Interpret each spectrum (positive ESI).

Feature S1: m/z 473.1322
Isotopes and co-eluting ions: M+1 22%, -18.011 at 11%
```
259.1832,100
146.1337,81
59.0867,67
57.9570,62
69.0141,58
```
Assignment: Composition C21H26KN2O8+; not identified further. This ion alone may not settle the call. Much of the strong signal is not assigned to this ion. It comes off at 1713 s. Collision energy 30.

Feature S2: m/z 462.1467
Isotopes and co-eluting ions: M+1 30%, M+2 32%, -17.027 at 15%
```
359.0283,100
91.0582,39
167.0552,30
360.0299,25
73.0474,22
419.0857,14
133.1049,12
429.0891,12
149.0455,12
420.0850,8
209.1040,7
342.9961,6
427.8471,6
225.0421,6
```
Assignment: Likely siloxane background ion. It comes off at 1714 s. Collision energy 30.

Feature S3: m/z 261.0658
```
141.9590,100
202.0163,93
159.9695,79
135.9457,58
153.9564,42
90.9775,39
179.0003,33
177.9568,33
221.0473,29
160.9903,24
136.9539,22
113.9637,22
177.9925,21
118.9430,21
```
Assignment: Probably not a sample metabolite as such: iron adduct ion, FeC9H19NO4+. It comes off at 1716 s. Collision energy 30.

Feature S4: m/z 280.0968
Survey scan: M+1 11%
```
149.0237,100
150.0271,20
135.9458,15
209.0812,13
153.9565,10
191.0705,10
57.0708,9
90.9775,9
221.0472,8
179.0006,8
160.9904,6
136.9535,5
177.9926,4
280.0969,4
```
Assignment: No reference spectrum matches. Formula candidates: C17H14NO3+, score 0.69. If right, neutral C17H13NO3, [M+H]+. If C17H14NO3+: fragments: 191.0705 C11H11O3+, 149.0237 C8H5O3+. It comes off at 1716 s. Collision energy 30.

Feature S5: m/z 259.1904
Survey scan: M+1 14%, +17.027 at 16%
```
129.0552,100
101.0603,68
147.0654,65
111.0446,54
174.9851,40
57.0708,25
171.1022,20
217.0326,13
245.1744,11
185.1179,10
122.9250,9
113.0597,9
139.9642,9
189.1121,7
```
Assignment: [M+H]+ of C14H26O4; best candidate, uncertain: dibutyladipate, CCCCOC(=O)CCCCC(=O)OCCCC. Class: Fatty Acyls. It comes off at 1719 s. Collision energy 30.
Ranked candidates for C14H26O4 [M+H]+: dibutyladipate, CCCCOC(=O)CCCCC(=O)OCCCC: 54%; Diisobutyl adipate, CC(C)COC(=O)CCCCC(=O)OCC(C)C: 19%; something else: 27%
Annotated peaks: m/z 57.0708 C4H9+; m/z 101.0603 C5H9O2+; m/z 111.0446 C6H7O2+; m/z 113.0597 C6H9O2+; m/z 129.0552 C6H9O3+; m/z 147.0654 C6H11O4+; m/z 171.1022 C9H15O3+; m/z 185.1179 C10H17O3+; m/z 189.1121 C9H17O4+; m/z 245.1744 C13H25O4+

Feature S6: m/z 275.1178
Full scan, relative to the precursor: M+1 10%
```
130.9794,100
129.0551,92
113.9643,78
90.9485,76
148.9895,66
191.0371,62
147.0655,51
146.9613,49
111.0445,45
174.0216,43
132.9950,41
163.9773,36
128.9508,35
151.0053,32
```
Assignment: Probably not a sample metabolite as such: iron adduct ion, FeC11H25NO3+. It comes off at 1720 s. Collision energy 30.

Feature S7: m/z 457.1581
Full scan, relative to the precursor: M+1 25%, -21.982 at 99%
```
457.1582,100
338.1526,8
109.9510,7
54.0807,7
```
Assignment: Composition C21H26N2NaO8+; not identified further. This ion alone may not settle the call. It comes off at 1722 s. Collision energy 30.

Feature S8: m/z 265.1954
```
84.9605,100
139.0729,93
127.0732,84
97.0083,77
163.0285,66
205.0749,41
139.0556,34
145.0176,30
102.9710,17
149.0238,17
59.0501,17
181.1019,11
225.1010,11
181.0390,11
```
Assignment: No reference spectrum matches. No formula scored well. The spectrum may be mixed. It comes off at 1723 s. Collision energy 30.

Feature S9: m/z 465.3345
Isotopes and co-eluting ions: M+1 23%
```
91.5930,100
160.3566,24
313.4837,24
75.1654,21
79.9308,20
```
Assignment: Composition C26H50KO4+; not identified further. This ion alone may not settle the call. Much of the strong signal is not assigned to this ion. It comes off at 1731 s. Collision energy 30.

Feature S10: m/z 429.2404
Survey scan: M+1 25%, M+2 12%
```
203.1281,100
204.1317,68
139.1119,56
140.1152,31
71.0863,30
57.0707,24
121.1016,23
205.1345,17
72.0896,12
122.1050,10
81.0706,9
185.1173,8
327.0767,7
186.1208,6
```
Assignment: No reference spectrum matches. No formula scored well. It comes off at 1734 s. Collision energy 30.

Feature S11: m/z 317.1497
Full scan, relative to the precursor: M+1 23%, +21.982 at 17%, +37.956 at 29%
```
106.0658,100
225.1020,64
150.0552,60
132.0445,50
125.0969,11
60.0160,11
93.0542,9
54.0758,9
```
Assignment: Likely formula C17H20N2O4 ([M+H]+, ion C17H21N2O4+). It comes off at 1735 s. Collision energy 30.
Ranked candidates for C17H20N2O4 [M+H]+: Nc1ccc(Cc2ccc(NC(=O)OCC(O)CO)cc2)cc1 (in silico): 18%; something else: 82%
Annotated peaks: m/z 93.0542 C3H9O3+; m/z 106.0658 C7H8N+; m/z 125.0969 C8H13O+; m/z 132.0445 C8H6NO+; m/z 150.0552 C8H8NO2+; m/z 225.1020 C14H13N2O+

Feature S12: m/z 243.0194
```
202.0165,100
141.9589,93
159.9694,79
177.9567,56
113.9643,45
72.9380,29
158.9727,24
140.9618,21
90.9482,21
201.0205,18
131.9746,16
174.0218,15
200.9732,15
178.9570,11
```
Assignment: Likely inorganic or metal-containing ion. It comes off at 1737 s. Collision energy 30.

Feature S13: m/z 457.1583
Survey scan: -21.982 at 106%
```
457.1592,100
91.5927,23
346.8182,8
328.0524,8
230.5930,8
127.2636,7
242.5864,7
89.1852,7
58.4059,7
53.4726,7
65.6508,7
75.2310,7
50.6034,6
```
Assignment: Composition C21H26N2NaO8+; not identified further. This ion alone may not settle the call. It comes off at 1740 s. Collision energy 30.

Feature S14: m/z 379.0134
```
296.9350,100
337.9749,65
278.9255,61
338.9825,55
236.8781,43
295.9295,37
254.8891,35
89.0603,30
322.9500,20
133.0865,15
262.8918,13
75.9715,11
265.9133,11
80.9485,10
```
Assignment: Likely inorganic or metal-containing ion. It comes off at 1740 s. Collision energy 30.

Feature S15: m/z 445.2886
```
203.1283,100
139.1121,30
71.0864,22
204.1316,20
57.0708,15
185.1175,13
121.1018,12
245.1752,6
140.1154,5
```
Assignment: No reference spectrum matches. No formula scored well. The spectrum may be mixed. It comes off at 1742 s. Collision energy 30.

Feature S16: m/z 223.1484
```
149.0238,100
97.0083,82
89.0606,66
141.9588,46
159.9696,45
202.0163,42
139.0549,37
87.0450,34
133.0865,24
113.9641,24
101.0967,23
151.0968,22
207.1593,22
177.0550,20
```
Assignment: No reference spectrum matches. No formula scored well. It comes off at 1742 s. Collision energy 30.

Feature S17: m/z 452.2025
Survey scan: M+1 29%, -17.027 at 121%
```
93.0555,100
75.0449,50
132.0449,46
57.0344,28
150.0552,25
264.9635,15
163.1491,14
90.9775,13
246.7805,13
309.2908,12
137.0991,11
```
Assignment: Likely formula C21H26N2O8 ([M+NH4]+, ion C21H30N3O8+). Class: Benzene and substituted derivatives. This scan alone may not settle the call. It comes off at 1744 s. Collision energy 30.
Ranked candidates for C21H26N2O8 [M+NH4]+: O=C(Nc1ccc(Cc2ccc(NC(=O)OCC(O)CO)cc2)cc1)OCC(O)CO (in silico): 17%; O=C(Nc1ccc(Cc2ccc(NC(=O)OC(CO)CO)cc2)cc1)OC(CO)CO: 5%; something else: 78%
Annotated peaks: m/z 57.0344 C3H5O+; m/z 75.0449 C3H7O2+; m/z 93.0555 C3H9O3+; m/z 132.0449 C8H6NO+; m/z 150.0552 C8H8NO2+; m/z 163.1491 C12H19+

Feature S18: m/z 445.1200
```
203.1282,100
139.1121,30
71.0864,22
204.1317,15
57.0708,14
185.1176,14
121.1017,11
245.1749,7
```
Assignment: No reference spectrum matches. No formula scored well. The spectrum may be mixed. It comes off at 1745 s. Collision energy 30.

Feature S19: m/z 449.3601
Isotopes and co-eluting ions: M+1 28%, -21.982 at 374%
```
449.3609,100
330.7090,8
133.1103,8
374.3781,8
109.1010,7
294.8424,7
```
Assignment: Composition C26H50NaO4+; not identified further. This ion alone may not settle the call. It comes off at 1749 s. Collision energy 30.

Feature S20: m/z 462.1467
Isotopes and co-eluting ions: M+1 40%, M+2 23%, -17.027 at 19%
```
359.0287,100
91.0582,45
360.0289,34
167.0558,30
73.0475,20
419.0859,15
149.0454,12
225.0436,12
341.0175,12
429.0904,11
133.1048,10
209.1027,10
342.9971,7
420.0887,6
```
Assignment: Likely siloxane background ion. It comes off at 1749 s. Collision energy 30.

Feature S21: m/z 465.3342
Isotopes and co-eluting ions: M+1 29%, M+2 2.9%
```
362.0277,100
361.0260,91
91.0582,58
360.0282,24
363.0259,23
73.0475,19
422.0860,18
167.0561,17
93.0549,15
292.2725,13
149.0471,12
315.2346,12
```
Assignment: Composition C26H50KO4+; not identified further. This ion alone may not settle the call. Much of the strong signal is not assigned to this ion. It comes off at 1749 s. Collision energy 30.

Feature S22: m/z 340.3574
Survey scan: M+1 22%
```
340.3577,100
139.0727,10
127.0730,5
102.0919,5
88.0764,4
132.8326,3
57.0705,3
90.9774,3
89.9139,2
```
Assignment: Tentative composition C22H46NO+. This spectrum alone may not be enough to confirm it. It comes off at 1753 s. Collision energy 30.

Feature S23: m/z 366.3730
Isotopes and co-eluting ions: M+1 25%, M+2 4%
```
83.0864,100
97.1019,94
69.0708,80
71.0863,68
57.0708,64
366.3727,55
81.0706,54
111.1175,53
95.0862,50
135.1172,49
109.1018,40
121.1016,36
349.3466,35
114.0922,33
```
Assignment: Likely formula C24H47NO ([M+H]+, ion C24H48NO+). Class: Fatty Acyls. It comes off at 1755 s. Collision energy 30.
Annotated peaks: m/z 57.0708 C4H9+; m/z 69.0708 C5H9+; m/z 71.0863 C5H11+; m/z 81.0706 C6H9+; m/z 83.0864 C6H11+; m/z 95.0862 C7H11+; m/z 97.1019 C7H13+; m/z 109.1018 C8H13+; m/z 111.1175 C8H15+; m/z 114.0922 C6H12NO+; m/z 121.1016 C9H13+; m/z 135.1172 C10H15+; m/z 349.3466 C24H45O+; m/z 366.3727 precursor

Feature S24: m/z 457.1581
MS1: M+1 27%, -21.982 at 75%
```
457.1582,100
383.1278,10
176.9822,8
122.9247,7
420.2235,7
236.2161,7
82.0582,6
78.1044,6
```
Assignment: Composition C21H26N2NaO8+; not identified further. This ion alone may not settle the call. It comes off at 1758 s. Collision energy 30.

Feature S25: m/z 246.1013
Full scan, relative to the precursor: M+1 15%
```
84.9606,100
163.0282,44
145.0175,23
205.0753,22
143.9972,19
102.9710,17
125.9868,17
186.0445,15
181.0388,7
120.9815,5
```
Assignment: Probably not a sample metabolite as such: calcium adduct ion, CaC9H20NO4+. It comes off at 1760 s. Collision energy 30.

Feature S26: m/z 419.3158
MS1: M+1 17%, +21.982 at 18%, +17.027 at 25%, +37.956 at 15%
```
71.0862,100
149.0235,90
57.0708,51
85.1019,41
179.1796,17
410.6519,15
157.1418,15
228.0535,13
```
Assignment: Likely formula C26H42O4 ([M+H]+, ion C26H43O4+). Class: Benzene and substituted derivatives. It comes off at 1760 s. Collision energy 30.
Ranked candidates for C26H42O4 [M+H]+: Diisononyl phthalate, CC(C)CCCCCCOC(=O)c1ccccc1C(=O)OCCCCCCC(C)C: 30%; Bis(3,5,5-trimethylhexyl) phthalate, CC(CCOC(=O)c1ccccc1C(=O)OCCC(C)CC(C)(C)C)CC(C)(C)C: 5%; bis(2,4-dimethylheptyl) benzene-1,2-dicarboxylate, CCCC(C)CC(C)COC(=O)c1ccccc1C(=O)OCC(C)CC(C)CCC: 3%; something else: 62%
Annotated peaks: m/z 57.0708 C4H9+; m/z 71.0862 C5H11+; m/z 85.1019 C6H13+; m/z 149.0235 C8H5O3+; m/z 179.1796 C13H23+

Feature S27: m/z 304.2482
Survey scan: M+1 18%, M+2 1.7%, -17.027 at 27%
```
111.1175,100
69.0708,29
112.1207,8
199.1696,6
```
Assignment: [M+NH4]+ of C16H30O4, probably 2,2,4-Trimethyl-1,3-pentadienol diisobutyrate, CC(C)C(=O)OCC(C)(C)C(OC(=O)C(C)C)C(C)C. Class: Carboxylic acids and derivatives. It comes off at 1761 s. Collision energy 30.
Ranked candidates for C16H30O4 [M+NH4]+: 2,2,4-Trimethyl-1,3-pentadienol diisobutyrate, CC(C)C(=O)OCC(C)(C)C(OC(=O)C(C)C)C(C)C: 87%; (3-butanoyloxy-2,2,4-trimethylpentyl) butanoate, CCCC(=O)OCC(C)(C)C(OC(=O)CCC)C(C)C: 4%; something else: 9%
Annotated peaks: m/z 69.0708 C5H9+; m/z 111.1175 C8H15+; m/z 199.1696 C12H23O2+

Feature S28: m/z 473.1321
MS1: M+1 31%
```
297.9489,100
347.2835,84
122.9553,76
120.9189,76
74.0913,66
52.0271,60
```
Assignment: Composition C21H26KN2O8+; not identified further. This ion alone may not settle the call. Much of the strong signal is not assigned to this ion. It comes off at 1762 s. Collision energy 30.

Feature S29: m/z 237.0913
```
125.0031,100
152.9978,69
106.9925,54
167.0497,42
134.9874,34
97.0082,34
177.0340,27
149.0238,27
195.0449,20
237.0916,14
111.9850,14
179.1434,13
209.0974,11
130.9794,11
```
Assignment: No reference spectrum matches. No formula scored well. The spectrum may be mixed. It comes off at 1765 s. Collision energy 30.

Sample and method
Study organism: Reticulitermes speratus
Acquired on: Q Exactive
Run details: sex: male; isolate: PKMC_MT552; tissue: Primary king midgut content; organism: Reticulitermes speratus
